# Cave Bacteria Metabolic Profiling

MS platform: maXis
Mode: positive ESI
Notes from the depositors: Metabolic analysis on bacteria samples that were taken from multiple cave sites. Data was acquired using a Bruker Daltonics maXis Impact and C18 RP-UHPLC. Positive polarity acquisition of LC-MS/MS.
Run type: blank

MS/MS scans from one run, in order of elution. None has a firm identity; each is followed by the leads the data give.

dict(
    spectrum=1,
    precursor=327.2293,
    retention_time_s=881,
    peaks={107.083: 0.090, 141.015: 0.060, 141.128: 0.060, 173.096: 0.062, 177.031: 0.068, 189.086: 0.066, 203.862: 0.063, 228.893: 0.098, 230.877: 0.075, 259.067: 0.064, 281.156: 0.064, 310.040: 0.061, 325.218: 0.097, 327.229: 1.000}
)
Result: Composition C20H32NaO2+; not identified further. Another ion of the same compound would help confirm this.

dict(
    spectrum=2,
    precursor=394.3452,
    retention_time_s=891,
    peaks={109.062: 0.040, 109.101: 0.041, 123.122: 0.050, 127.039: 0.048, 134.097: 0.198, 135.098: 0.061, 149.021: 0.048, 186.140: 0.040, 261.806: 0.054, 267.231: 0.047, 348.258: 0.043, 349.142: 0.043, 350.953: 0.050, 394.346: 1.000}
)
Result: Ion formula probably C28H44N+. This scan alone may not settle the call.

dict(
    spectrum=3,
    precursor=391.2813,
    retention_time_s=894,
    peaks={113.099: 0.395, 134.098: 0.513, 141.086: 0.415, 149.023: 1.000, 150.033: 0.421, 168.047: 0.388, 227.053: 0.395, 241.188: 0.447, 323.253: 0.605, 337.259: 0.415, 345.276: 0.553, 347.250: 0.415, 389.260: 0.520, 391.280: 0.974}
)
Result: Ion formula probably C24H39O4+. This scan alone may not settle the call. Some main peaks are unassigned, so the spectrum may be mixed.

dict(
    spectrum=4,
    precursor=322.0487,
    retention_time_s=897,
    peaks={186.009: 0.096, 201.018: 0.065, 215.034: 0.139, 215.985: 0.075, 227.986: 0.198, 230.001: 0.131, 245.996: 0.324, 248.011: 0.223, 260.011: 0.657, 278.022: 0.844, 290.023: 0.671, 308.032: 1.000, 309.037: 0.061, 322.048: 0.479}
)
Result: Precursor loses CH4O to 290.023. Tentative formulas, best first: C13H12N3O5S+ (score 0.63, explains 94%). Top candidate: [M+H]+ of C13H11N3O5S. Assuming C13H12N3O5S+: peaks explained: 308.032 C12H10N3O5S+, 290.023 C12H8N3O4S+, 278.022 C11H8N3O4S+, 260.011 C11H6N3O3S+, 248.011 C10H6N3O3S+, 215.034 C12H7O4+.

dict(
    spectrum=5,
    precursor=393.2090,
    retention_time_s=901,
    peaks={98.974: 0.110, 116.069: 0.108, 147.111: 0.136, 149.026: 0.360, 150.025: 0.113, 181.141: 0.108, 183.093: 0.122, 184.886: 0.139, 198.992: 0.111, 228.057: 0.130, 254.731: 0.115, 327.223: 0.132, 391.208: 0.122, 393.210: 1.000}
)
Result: Low-mass fragments fit 116.069 C5H10NO2+.

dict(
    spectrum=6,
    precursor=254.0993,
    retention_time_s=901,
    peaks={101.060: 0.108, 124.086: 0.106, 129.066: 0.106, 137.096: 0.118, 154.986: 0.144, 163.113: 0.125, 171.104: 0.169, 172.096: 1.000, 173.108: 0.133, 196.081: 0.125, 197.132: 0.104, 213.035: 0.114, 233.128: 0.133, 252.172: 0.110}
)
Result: Tentative formulas, best first: C12H16NO5+ (score 0.09, explains 42%).

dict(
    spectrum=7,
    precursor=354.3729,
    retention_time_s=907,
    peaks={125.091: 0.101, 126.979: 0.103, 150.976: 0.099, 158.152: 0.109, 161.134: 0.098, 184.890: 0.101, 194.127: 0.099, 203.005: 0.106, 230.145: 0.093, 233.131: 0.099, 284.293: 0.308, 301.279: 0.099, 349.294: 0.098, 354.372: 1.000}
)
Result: Ion formula probably C23H48NO+.

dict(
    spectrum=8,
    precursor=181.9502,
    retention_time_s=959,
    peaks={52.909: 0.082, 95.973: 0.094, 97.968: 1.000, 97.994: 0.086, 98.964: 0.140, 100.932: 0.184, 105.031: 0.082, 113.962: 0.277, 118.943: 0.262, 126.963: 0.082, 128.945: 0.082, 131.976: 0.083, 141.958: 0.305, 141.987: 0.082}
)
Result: Reads as inorganic or metal-containing ion. This scan alone may not settle the call.

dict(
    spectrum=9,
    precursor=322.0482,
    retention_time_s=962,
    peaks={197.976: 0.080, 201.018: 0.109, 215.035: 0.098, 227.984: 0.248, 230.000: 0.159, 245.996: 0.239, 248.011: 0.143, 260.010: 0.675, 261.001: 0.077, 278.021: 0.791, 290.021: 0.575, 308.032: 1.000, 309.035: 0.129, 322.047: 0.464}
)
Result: Precursor loses CH4O to 290.021. Tentative formulas, best first: C13H12N3O5S+ (score 0.46, explains 92%).

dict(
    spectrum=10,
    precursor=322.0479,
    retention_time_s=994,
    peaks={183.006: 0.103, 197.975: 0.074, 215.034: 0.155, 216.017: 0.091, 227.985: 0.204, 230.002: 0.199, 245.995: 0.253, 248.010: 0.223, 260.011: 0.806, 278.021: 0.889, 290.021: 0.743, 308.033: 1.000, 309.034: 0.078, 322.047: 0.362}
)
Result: Precursor loses CH4O to 290.021. Tentative formulas, best first: C13H12N3O5S+ (score 0.51, explains 89%). Top candidate: [M+H]+ of C13H11N3O5S. Assuming C13H12N3O5S+: assigned ions: 308.033 C12H10N3O5S+, 290.021 C12H8N3O4S+, 278.021 C11H8N3O4S+, 260.011 C11H6N3O3S+, 248.010 C10H6N3O3S+, 215.034 C12H7O4+.

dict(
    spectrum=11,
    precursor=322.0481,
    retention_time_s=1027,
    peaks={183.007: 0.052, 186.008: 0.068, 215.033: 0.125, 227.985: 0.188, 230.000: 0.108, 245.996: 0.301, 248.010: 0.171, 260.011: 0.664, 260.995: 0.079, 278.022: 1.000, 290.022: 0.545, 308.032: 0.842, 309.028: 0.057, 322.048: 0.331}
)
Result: Precursor loses CH4O to 290.022. Tentative formulas, best first: C13H12N3O5S+ (score 0.43, explains 94%).

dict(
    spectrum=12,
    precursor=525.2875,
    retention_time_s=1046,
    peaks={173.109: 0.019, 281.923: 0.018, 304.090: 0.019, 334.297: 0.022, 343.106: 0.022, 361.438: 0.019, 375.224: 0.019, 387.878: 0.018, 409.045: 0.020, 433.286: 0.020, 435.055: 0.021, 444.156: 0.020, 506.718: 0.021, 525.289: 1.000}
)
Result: Ion formula probably C22H46NaO12+. Another ion of the same compound would help confirm this.

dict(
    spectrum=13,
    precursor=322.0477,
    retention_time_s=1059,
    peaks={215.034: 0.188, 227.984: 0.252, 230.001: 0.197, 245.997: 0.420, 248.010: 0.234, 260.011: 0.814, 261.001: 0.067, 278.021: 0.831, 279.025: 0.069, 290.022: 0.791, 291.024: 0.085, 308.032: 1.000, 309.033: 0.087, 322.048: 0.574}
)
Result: Precursor loses CH4O to 290.022. Tentative formulas, best first: C13H12N3O5S+ (score 0.18, explains 88%).

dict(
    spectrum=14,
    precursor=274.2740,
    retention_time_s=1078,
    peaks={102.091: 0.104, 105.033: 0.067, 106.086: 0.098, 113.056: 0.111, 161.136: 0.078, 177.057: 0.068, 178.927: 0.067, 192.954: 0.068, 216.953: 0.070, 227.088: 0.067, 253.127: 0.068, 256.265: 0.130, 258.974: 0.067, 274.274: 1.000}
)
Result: Ion formula probably C16H36NO2+.

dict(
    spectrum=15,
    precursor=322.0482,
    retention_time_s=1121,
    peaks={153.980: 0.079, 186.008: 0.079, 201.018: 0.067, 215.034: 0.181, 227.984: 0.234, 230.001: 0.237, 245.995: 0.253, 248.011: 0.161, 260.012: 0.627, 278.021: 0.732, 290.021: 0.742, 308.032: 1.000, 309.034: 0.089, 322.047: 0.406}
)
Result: Precursor loses CH4O to 290.021. Tentative formulas, best first: C13H12N3O5S+ (score 0.54, explains 94%). Top candidate: [M+H]+ of C13H11N3O5S. Assuming C13H12N3O5S+: assigned ions: 308.032 C12H10N3O5S+, 290.021 C12H8N3O4S+, 278.021 C11H8N3O4S+, 260.012 C11H6N3O3S+, 248.011 C10H6N3O3S+, 215.034 C12H7O4+, 153.980 C2H4NO5S+.
